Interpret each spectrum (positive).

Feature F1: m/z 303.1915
(100.0761,101)(C5H10NO+) (101.0612,56)(C5H9O2+) (112.0769,42)(C6H10NO+) (114.0917,999)(C6H12NO+) (115.0962,70) (128.1085,45)(C7H14NO+) (130.0881,56)(C6H12NO2+) (155.0714,35) (158.1177,443)(C8H16NO2+) (159.1231,43) (172.0993,48) (172.1355,67)(C9H18NO2+) (174.1125,301)(C8H16NO3+) (202.1437,524)(C10H20NO3+) (226.8971,72) (245.1887,46)(C12H25N2O3+) (253.8849,67) (257.1904,45)
Call: Ion C14H27N2O5+, likely [M+H]+ of C14H26N2O5; structure open. This scan alone may not settle the call. Estimated probability 0.87. Eluted at 1.0 min.

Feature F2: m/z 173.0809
(83.0498,235)(C5H7O+) (87.0446,79)(C4H7O2+) (100.0760,107) (101.0601,301)(C5H9O2+) (103.0405,70)(C4H7O3+) (105.9353,80) (111.0444,531)(C6H7O2+) (114.0916,754) (123.9455,83) (127.0755,82)(C7H11O2+) (128.1435,105) (128.9508,203) (129.0548,368)(C6H9O3+) (146.9613,174) (148.9769,88) (149.9405,93) (155.0703,605) (173.0809,999)(precursor)
Call: Ion formula probably C8H13O4+. Estimated probability 0.81. Eluted at 1.0 min.

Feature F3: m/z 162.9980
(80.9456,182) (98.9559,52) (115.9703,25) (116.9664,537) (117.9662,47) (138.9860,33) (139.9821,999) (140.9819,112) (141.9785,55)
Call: Reads as inorganic or metal-containing ion. Estimated probability 0.80. Eluted at 1.0 min.

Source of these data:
Source: Homo sapiens
MS platform: Q Exactive
Preparation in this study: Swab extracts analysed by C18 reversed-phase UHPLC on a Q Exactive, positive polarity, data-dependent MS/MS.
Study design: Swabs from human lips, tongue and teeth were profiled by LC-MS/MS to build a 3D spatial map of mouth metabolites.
Material: mouth swab
Method: C18 RP-UHPLC, Q Exactive, positive mode
Study: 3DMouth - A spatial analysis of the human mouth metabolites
Tags: Human, Swab, Mouth, Teeth
